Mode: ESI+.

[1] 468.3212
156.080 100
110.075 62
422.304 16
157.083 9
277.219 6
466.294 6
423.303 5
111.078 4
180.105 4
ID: Tentatively CCC=CCC=CCC=CCC=CCC=CCCCCCC(=O)NC(Cc1ncc[nH]1)C(=O)O or a related isomer (C28H41N3O3, [M+H]+). This scan alone may not settle the call. Estimated probability 0.65. RT 259 s.
Candidates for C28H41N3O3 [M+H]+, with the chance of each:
- CCC=CCC=CCC=CCC=CCC=CCCCCCC(=O)NC(Cc1ncc[nH]1)C(=O)O, p=0.21
- not listed, p=0.79
Peak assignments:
- 180.105 = C10H14NO2+
- 277.219 = C18H29O2+ (loss of C10H13N3O)
- 423.303 = C27H39N2O2+ (loss of CH3NO)

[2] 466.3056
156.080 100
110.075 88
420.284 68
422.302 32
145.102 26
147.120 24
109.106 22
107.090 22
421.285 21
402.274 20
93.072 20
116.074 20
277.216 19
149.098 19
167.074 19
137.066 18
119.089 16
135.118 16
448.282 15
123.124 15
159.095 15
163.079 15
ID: No formula scored well. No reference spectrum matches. RT 266 s.

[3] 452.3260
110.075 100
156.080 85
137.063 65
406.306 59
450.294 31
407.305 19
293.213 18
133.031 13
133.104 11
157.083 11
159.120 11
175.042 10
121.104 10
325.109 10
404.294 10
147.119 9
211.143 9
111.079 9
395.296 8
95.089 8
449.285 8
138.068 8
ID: Precursor loses CH3NO to 407.305. No formula scored well. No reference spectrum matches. RT 272 s.

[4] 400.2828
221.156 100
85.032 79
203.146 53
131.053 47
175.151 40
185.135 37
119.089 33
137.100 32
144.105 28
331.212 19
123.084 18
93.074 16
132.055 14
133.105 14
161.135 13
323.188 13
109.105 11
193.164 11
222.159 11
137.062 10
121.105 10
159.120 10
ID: No formula scored well. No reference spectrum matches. RT 280 s.

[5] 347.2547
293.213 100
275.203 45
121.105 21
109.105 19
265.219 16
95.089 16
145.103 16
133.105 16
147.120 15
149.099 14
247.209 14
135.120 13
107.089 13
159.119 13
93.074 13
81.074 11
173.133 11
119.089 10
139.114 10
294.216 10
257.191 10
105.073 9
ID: No formula scored well. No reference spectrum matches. RT 287 s.

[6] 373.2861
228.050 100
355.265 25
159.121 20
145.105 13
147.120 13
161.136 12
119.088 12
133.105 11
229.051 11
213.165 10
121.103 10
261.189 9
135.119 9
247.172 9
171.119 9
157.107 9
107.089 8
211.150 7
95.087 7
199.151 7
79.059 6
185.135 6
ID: No formula scored well. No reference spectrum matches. RT 298 s.

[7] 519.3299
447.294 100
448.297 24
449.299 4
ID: Ranked ion formulas (unconfirmed): C25H47N2O9+ 0.08. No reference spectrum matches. RT 312 s.

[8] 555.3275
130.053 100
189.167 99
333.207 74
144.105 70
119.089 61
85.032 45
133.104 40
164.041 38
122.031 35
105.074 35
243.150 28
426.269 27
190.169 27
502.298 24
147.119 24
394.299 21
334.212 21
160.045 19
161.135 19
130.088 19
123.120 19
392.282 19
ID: No formula scored well. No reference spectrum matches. RT 317 s.

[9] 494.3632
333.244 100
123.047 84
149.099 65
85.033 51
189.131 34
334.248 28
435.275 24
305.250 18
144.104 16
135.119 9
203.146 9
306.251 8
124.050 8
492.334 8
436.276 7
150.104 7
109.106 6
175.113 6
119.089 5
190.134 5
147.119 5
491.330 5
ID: No formula scored well. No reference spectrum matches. RT 337 s.

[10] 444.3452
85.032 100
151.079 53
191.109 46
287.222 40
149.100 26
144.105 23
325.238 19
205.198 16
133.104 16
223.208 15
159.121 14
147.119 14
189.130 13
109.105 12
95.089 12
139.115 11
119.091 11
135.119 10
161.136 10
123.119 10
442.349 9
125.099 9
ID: No formula scored well. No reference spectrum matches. RT 359 s.

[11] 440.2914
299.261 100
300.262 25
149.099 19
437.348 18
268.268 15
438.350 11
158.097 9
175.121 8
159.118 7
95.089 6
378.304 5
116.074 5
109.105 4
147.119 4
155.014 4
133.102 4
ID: No formula scored well. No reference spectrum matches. RT 375 s.

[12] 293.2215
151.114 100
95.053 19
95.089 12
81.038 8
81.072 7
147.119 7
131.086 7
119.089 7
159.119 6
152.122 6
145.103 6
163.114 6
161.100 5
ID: Ranked ion formulas (unconfirmed): C17H29N2O2+ 0.23. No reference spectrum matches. RT 385 s.

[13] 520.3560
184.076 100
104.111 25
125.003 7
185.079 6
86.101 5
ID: Ranked ion formulas (unconfirmed): C29H50N3O3S+ 0.09. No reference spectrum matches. RT 388 s.

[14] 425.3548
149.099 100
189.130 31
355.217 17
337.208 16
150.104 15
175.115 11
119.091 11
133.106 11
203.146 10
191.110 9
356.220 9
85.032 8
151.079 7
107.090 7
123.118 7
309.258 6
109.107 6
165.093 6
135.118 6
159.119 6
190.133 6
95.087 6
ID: No formula scored well. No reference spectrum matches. RT 407 s.

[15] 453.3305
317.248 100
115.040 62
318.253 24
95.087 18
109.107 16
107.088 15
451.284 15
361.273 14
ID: No formula scored well. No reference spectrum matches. RT 418 s.

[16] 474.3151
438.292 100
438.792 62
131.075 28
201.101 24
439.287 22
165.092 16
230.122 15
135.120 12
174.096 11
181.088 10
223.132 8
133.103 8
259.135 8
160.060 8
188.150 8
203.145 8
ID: Precursor loses 2 H2O to 438.292. No formula scored well. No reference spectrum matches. RT 426 s.

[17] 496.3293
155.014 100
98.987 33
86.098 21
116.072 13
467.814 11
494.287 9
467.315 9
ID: No formula scored well. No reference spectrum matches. RT 431 s.

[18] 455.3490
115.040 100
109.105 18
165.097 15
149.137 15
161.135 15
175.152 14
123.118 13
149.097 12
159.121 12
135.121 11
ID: No formula scored well. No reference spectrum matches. RT 442 s.

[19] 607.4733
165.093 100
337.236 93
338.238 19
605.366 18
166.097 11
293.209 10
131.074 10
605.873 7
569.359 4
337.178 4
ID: Best ion formula, uncertain: C38H64NaO4+. This ion alone may not settle the call. Estimated probability 0.70. RT 449 s.
Peak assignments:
- 165.093 = C10H13O2+
- 293.209 = C16H30NaO3+
- 337.178 = C20H26NaO3+

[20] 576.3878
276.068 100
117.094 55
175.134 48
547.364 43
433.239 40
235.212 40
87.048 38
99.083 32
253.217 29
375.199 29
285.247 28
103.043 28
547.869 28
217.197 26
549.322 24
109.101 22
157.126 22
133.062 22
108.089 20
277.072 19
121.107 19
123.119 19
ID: No formula scored well. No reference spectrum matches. RT 457 s.

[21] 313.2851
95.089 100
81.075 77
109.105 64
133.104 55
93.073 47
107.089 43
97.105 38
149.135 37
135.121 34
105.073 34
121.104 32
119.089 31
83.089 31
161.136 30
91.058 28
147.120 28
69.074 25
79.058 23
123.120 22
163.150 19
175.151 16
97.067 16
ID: Best ion formula, uncertain: C18H37N2O2+. This scan alone may not settle the call. Much of the strong signal is not assigned to this ion. RT 465 s.

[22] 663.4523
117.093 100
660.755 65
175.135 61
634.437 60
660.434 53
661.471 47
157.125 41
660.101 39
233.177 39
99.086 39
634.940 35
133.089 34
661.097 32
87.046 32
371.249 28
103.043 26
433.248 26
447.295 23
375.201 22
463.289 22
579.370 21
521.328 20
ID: No formula scored well. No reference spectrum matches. RT 496 s.

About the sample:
Organism or sample type: Mus musculus
Mass spectrometer: impact
Preparation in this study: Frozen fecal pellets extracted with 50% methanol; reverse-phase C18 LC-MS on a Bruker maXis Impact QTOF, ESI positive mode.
Time: day 10 post-infection
Health: healthy
Material: feces
Treatment: uninfected control
Infection phase: post
Extract: 50% methanol
Method: LC-MS C18 positive ESI, maXis Impact
Latitude and longitude as deposited: 32.84 N, 117.26 W
